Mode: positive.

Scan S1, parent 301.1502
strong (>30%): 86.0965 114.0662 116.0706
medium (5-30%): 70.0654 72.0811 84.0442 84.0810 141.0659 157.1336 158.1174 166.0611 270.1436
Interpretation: Ion C12H21N4O5+, likely [M+H]+ of C12H20N4O5; structure open. Confidence 0.82. Eluted at 1.4 min.
Annotated peaks: m/z 70.0654 C4H8N+; m/z 72.0811 C4H10N+; m/z 84.0442 C4H6NO+; m/z 84.0810 C5H10N+; m/z 86.0965 C5H12N+; m/z 114.0662 C4H8N3O+; m/z 116.0706 C5H10NO2+; m/z 141.0659 C6H9N2O2+; m/z 157.1336 C8H17N2O+; m/z 158.1174 C8H16NO2+; m/z 166.0611 C7H8N3O2+

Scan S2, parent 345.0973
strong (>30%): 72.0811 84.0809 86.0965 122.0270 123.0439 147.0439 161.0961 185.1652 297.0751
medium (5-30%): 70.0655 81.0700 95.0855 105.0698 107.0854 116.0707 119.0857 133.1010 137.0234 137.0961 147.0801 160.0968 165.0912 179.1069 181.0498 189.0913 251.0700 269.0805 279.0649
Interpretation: By mass alone: 133.1010 C10H13+, 119.0857 C9H11+, 116.0707 C5H10NO2+, 107.0854 C8H11+, 105.0698 C8H9+, 95.0855 C7H11+, 86.0965 C5H12N+, 84.0809 C5H10N+, 81.0700 C6H9+, 72.0811 C4H10N+, 70.0655 C4H8N+. Eluted at 2.3 min.

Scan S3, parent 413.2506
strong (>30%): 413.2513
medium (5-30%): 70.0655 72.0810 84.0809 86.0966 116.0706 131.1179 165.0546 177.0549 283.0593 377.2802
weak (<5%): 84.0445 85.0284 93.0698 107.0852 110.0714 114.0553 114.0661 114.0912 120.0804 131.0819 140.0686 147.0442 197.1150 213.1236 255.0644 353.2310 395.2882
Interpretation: Losses from the precursor: C2H4O2 to 353.2310. By mass alone: 120.0804 C8H10N+, 116.0706 C5H10NO2+, 114.0553 C5H8NO2+, 107.0852 C8H11+, 93.0698 C7H9+, 86.0966 C5H12N+, 85.0284 C4H5O2+, 84.0809 C5H10N+, 84.0445 C4H6NO+, 72.0810 C4H10N+, 70.0655 C4H8N+. Eluted at 2.5 min.

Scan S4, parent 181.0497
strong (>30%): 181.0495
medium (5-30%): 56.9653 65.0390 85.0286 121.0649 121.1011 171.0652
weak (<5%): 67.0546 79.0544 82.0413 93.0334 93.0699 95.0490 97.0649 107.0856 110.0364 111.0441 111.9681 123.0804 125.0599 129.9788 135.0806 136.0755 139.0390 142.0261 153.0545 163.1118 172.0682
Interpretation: Tentatively Syringic acid, COc1cc(C(=O)O)cc(OC)c1O (C9H10O5, [M+H-H2O]+). Confidence 0.55. Eluted at 2.6 min.
Annotated peaks: m/z 65.0390 C5H5+; m/z 67.0546 C5H7+; m/z 79.0544 C6H7+; m/z 85.0286 C4H5O2+; m/z 93.0334 C6H5O+; m/z 93.0699 C7H9+; m/z 95.0490 C6H7O+; m/z 97.0649 C6H9O+; m/z 110.0364 C6H6O2+•; m/z 111.0441 C6H7O2+; m/z 125.0599 C7H9O2+; m/z 139.0390 C7H7O3+; m/z 142.0261 C6H6O4+•; m/z 153.0545 C8H9O3+; m/z 181.0495 precursor
Possible structures for C9H10O5 [M+H-H2O]+ (probability): Syringic acid, COc1cc(C(=O)O)cc(OC)c1O, p=0.55; 3-Hydroxy-4,5-dimethoxybenzoic acid, COc1cc(C(=O)O)cc(O)c1OC, p=0.05; none of these, p=0.40

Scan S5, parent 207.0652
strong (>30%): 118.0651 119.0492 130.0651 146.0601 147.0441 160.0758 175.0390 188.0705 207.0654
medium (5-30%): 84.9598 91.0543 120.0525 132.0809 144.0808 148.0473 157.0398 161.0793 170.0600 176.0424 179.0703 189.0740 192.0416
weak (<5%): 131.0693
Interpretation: [M+H-H2O]+ of C11H12O5; probably Sinapic acid, COc1cc(C=CC(=O)O)cc(OC)c1O or a near isomer. Confidence 0.76. Eluted at 2.4 min.
Annotated peaks: m/z 91.0543 C7H7+; m/z 119.0492 C8H7O+; m/z 147.0441 C9H7O2+; m/z 175.0390 C10H7O3+; m/z 179.0703 C10H11O3+; m/z 207.0654 precursor
Possible structures for C11H12O5 [M+H-H2O]+ (probability): Sinapic acid, COc1cc(C=CC(=O)O)cc(OC)c1O, p=0.23; none of these, p=0.77

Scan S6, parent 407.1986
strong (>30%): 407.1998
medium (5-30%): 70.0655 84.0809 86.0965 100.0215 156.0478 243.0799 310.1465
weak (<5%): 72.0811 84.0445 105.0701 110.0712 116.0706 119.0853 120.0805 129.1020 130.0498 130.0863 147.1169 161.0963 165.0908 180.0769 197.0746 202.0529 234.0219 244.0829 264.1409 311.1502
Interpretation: By mass alone: 147.1169 C11H15+, 130.0498 C5H8NO3+, 120.0805 C8H10N+, 119.0853 C9H11+, 116.0706 C5H10NO2+, 105.0701 C8H9+, 86.0965 C5H12N+, 84.0809 C5H10N+, 84.0445 C4H6NO+, 72.0811 C4H10N+, 70.0655 C4H8N+. Ranked ion formulas (unconfirmed): C21H31N2O4S+ (96% of fragment height). Eluted at 2.1 min.

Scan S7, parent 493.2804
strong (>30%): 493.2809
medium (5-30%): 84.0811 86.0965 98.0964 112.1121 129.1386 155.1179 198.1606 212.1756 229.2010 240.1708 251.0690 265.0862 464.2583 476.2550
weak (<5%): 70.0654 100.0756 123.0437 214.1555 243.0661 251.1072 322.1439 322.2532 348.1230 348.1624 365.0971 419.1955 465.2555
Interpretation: Tentatively O=C1C2c3cc(ccc3OC2c2ccc(O)cc2)C2CC(O)=NCCCN1CCCCNCCCN2 or a related isomer (C28H36N4O4, [M+H]+). Likely class: 2-arylbenzofuran flavonoids. Confidence 0.52. Eluted at 1.3 min.
Annotated peaks: m/z 70.0654 C4H8N+; m/z 84.0811 C5H10N+; m/z 86.0965 C5H12N+; m/z 98.0964 C6H12N+; m/z 100.0756 C5H10NO+; m/z 112.1121 C7H14N+; m/z 123.0437 C7H7O2+; m/z 129.1386 C7H17N2+; m/z 155.1179 C8H15N2O+; m/z 198.1606 C10H20N3O+; m/z 212.1756 C11H22N3O+; m/z 214.1555 C10H20N3O2+; m/z 229.2010 C11H25N4O+; m/z 240.1708 C12H22N3O2+; m/z 251.1072 C17H15O2+; m/z 265.0862 C17H13O3+; m/z 322.1439 C20H20NO3+; m/z 322.2532 C23H32N+; m/z 348.1230 C21H18NO4+; m/z 348.1624 C25H20N2+•; m/z 419.1955 C25H27N2O4+; m/z 476.2550 C28H34N3O4+; m/z 493.2809 precursor
Possible structures for C28H36N4O4 [M+H]+ (probability): O=C1C2c3cc(ccc3OC2c2ccc(O)cc2)C2CC(O)=NCCCN1CCCCNCCCN2, p=0.42; O=C1CC2NCCCNCCCCN(CCCN1)C(=O)C1c3c(cccc32)OC1c1ccc(O)cc1, p=0.13; O=C1CC2NCCCNCCCCN(CCCN1)C(=O)C=Cc1ccc(O)c(c1)Oc1ccc2cc1, p=0.06; none of these, p=0.39

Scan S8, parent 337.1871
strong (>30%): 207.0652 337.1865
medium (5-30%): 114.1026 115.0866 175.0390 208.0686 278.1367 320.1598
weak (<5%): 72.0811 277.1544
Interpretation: [M+H]+ of C16H24N4O4; probably Sinapoylagmatine, COc1cc(C=CC(=O)NCCCCN=C(N)N)cc(OC)c1O or a near isomer. Likely class: Cinnamic acids and derivatives. Confidence 0.89. Eluted at 2.2 min.
Annotated peaks: m/z 72.0811 C4H10N+; m/z 114.1026 C5H12N3+; m/z 115.0866 C5H11N2O+; m/z 175.0390 C10H7O3+; m/z 207.0652 C11H11O4+; m/z 277.1544 C15H21N2O3+; m/z 320.1598 C16H22N3O4+; m/z 337.1865 precursor
Possible structures for C16H24N4O4 [M+H]+ (probability): Sinapoylagmatine, COc1cc(C=CC(=O)NCCCCN=C(N)N)cc(OC)c1O, p=0.33; none of these, p=0.67

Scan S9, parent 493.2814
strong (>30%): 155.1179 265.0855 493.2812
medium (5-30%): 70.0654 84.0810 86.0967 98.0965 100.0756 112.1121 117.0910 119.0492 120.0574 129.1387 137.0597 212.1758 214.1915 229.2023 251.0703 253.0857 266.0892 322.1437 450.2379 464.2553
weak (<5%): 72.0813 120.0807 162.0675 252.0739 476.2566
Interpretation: Tentatively O=C1C2c3cc(ccc3OC2c2ccc(O)cc2)C2CC(O)=NCCCN1CCCCNCCCN2 or a related isomer (C28H36N4O4, [M+H]+). Confidence 0.51. Eluted at 2.3 min.
Annotated peaks: m/z 70.0654 C4H8N+; m/z 72.0813 C4H10N+; m/z 84.0810 C5H10N+; m/z 86.0967 C5H12N+; m/z 98.0965 C6H12N+; m/z 100.0756 C5H10NO+; m/z 112.1121 C7H14N+; m/z 117.0910 C6H13O2+; m/z 119.0492 C8H7O+; m/z 120.0574 C8H8O+•; m/z 120.0807 C8H10N+; m/z 129.1387 C7H17N2+; m/z 137.0597 C8H9O2+; m/z 155.1179 C8H15N2O+; m/z 212.1758 C11H22N3O+; m/z 214.1915 C11H24N3O+; m/z 229.2023 C11H25N4O+; m/z 251.0703 C16H11O3+; m/z 253.0857 C16H13O3+; m/z 265.0855 C17H13O3+; m/z 322.1437 C20H20NO3+; m/z 450.2379 C26H32N3O4+; m/z 464.2553 C27H34N3O4+; m/z 476.2566 C28H34N3O4+; m/z 493.2812 precursor
Possible structures for C28H36N4O4 [M+H]+ (probability): O=C1C2c3cc(ccc3OC2c2ccc(O)cc2)C2CC(O)=NCCCN1CCCCNCCCN2, p=0.35; O=C1CC2NCCCNCCCCN(CCCN1)C(=O)C=Cc1ccc(O)c(c1)Oc1ccc2cc1, p=0.12; O=C1CC2NCCCNCCCCN(CCCN1)C(=O)C1c3c(cccc32)OC1c1ccc(O)cc1, p=0.11; O=C1CC2NCCCCNCCCN(CCCN1)C(=O)C1c3cc2ccc3OC1c1ccc(O)cc1, p=0.06; none of these, p=0.36

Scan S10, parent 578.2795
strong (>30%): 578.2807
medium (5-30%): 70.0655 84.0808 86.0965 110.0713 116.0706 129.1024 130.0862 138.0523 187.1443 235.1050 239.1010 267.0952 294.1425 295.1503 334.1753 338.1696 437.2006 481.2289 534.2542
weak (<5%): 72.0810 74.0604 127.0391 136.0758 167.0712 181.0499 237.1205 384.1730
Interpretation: Ion C25H41N5NaO9+, likely [M+Na]+ of C25H41N5O9; structure open. Confidence 0.88. Eluted at 2.0 min.
Annotated peaks: m/z 70.0655 C4H8N+; m/z 72.0810 C4H10N+; m/z 74.0604 C3H8NO+; m/z 84.0808 C5H10N+; m/z 86.0965 C5H12N+; m/z 110.0713 C5H8N3+; m/z 116.0706 C5H10NO2+; m/z 127.0391 C6H7O3+; m/z 129.1024 C6H13N2O+; m/z 130.0862 C6H12NO2+; m/z 136.0758 C8H10NO+; m/z 138.0523 C5H9NNaO2+; m/z 167.0712 C9H11O3+; m/z 187.1443 C9H19N2O2+; m/z 239.1010 C9H16N2NaO4+; m/z 578.2807 precursor

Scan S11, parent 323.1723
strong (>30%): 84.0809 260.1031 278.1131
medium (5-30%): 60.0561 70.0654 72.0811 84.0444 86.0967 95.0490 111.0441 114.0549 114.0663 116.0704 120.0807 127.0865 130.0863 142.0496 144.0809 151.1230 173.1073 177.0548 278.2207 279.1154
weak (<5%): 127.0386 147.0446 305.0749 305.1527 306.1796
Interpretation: By mass alone: 173.1073 C11H13N2+, 151.1230 C9H15N2+, 144.0809 C10H10N+, 142.0496 C6H8NO3+, 120.0807 C8H10N+, 116.0704 C5H10NO2+, 114.0549 C5H8NO2+, 86.0967 C5H12N+, 84.0809 C5H10N+, 84.0444 C4H6NO+, 72.0811 C4H10N+, 70.0654 C4H8N+. Eluted at 1.5 min.

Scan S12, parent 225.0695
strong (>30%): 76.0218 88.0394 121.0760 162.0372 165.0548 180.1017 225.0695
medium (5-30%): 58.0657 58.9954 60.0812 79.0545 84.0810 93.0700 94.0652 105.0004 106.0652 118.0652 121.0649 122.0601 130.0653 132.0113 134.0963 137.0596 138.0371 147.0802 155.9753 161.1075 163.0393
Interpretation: By mass alone: 161.1075 C10H13N2+, 134.0963 C9H12N+, 130.0653 C9H8N+, 121.0760 C7H9N2+, 118.0652 C8H8N+, 106.0652 C7H8N+, 94.0652 C6H8N+, 93.0700 C7H9+, 88.0394 C3H6NO2+, 84.0810 C5H10N+, 79.0545 C6H7+, 60.0812 C3H10N+, 58.0657 C3H8N+. Eluted at 1.3 min.

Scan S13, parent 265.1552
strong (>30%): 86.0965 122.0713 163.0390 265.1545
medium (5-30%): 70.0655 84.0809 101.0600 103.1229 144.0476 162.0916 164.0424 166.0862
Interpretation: Tentative composition C14H21N2O3+. Confidence 0.58. Eluted at 1.3 min.
Annotated peaks: m/z 70.0655 C4H8N+; m/z 84.0809 C5H10N+; m/z 86.0965 C5H12N+; m/z 101.0600 C5H9O2+; m/z 103.1229 C5H15N2+; m/z 162.0916 C10H12NO+; m/z 163.0390 C9H7O3+; m/z 166.0862 C9H12NO2+; m/z 265.1545 precursor

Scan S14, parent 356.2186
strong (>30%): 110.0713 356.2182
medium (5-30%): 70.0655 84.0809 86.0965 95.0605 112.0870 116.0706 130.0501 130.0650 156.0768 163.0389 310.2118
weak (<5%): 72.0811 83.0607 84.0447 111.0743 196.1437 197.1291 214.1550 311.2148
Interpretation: Ion C17H30N3O5+, likely [M+H]+ of C17H29N3O5; structure open. Likely class: Carboxylic acids and derivatives. Confidence 0.83. Eluted at 1.6 min.
Annotated peaks: m/z 70.0655 C4H8N+; m/z 72.0811 C4H10N+; m/z 83.0607 C4H7N2+; m/z 84.0447 C4H6NO+; m/z 84.0809 C5H10N+; m/z 86.0965 C5H12N+; m/z 95.0605 C5H7N2+; m/z 110.0713 C5H8N3+; m/z 112.0870 C5H10N3+; m/z 116.0706 C5H10NO2+; m/z 130.0501 C5H8NO3+; m/z 130.0650 C9H8N+; m/z 156.0768 C6H10N3O2+; m/z 163.0389 C9H7O3+; m/z 196.1437 C10H18N3O+; m/z 197.1291 C10H17N2O2+; m/z 214.1550 C10H20N3O2+; m/z 310.2118 C16H28N3O3+; m/z 356.2182 precursor

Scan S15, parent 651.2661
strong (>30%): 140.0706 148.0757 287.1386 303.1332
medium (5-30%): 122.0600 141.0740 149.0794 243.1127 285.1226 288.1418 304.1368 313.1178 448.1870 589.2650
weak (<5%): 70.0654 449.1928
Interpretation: Ion C33H39N4O10+, likely [M+H]+ of C33H38N4O10; structure open. Confidence 0.81. Eluted at 2.4 min.
Annotated peaks: m/z 70.0654 C4H8N+; m/z 122.0600 C7H8NO+; m/z 140.0706 C7H10NO2+; m/z 148.0757 C9H10NO+; m/z 243.1127 C14H15N2O2+; m/z 285.1226 C16H17N2O3+; m/z 287.1386 C16H19N2O3+; m/z 303.1332 C16H19N2O4+; m/z 313.1178 C17H17N2O4+; m/z 448.1870 C25H26N3O5+; m/z 449.1928 C22H29N2O8+; m/z 589.2650 C32H37N4O7+

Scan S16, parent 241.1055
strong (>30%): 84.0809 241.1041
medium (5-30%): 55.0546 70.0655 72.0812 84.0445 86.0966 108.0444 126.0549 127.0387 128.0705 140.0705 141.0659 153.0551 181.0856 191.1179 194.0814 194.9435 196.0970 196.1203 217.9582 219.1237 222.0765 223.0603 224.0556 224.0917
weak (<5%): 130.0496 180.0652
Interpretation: Losses from the precursor: C2H4O2 to 181.0856. By mass alone: 86.0966 C5H12N+, 84.0809 C5H10N+, 84.0445 C4H6NO+, 72.0812 C4H10N+, 70.0655 C4H8N+, 55.0546 C4H7+. Eluted at 1.2 min.

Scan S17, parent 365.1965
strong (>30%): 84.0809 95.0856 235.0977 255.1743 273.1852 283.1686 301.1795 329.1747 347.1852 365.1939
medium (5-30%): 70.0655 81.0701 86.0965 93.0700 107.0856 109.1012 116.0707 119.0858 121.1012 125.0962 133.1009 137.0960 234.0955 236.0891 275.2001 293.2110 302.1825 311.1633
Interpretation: Losses from the precursor: H2O to 347.1852, 2 H2O to 329.1747. Ranked ion formulas (unconfirmed): C21H25N4O2+ (91% of fragment height). The first would be C21H24N4O2 as [M+H]+. Under C21H25N4O2+: assigned ions: 347.1852 C21H23N4O+, 329.1747 C21H21N4+, 283.1686 C19H23O2+, 255.1743 C18H23O+, 235.0977 C14H11N4+, 137.0960 C9H13O+, 133.1009 C10H13+, 125.0962 C8H13O+, 121.1012 C9H13+, 119.0858 C9H11+, 116.0707 C5H10NO2+, 109.1012 C8H13+, 107.0856 C8H11+, 95.0856 C7H11+, 93.0700 C7H9+, 86.0965 C5H12N+, 84.0809 C5H10N+, 81.0701 C6H9+, 70.0655 C4H8N+. Eluted at 2.6 min.

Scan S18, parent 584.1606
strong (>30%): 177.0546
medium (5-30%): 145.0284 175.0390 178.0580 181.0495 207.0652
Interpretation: Tentative composition C25H30NO15+. Confidence 0.87. Eluted at 2.4 min.
Annotated peaks: m/z 145.0284 C9H5O2+; m/z 175.0390 C10H7O3+; m/z 177.0546 C10H9O3+; m/z 181.0495 C9H9O4+; m/z 207.0652 C11H11O4+
Possible structures for C25H26O15 [M+NH4]+ (probability): COc1cc(C=CC(=O)OC(C(=O)O)C(O)C(O)C(OC(=O)c2cc(OC)c(O)c(OC)c2)C(=O)O)ccc1O (in silico), p=0.09; COc1cc(C=CC(=O)OC(C(O)C(=O)O)C(O)C(OC(=O)c2cc(OC)c(O)c(OC)c2)C(=O)O)ccc1O (in silico), p=0.04; none of these, p=0.87

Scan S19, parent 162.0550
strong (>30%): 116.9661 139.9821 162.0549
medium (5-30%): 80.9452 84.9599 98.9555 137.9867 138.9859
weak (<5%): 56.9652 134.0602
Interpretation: Tentative composition C9H8NO2+. May be an in-source fragment. Some main peaks are unassigned, so the spectrum may be mixed. Eluted at 1.7 min.

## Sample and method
Organism or sample type: Mus musculus
Mass spectrometer: Q Exactive
Study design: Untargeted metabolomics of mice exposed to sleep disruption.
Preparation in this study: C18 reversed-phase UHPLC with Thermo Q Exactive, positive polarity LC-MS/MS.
This injection: method: C18 reversed-phase UHPLC, positive mode, Q Exactive; treatment: sleep disruption (group not specified); strain: C57BL/6N
Title: ONR MouseStudy
MassIVE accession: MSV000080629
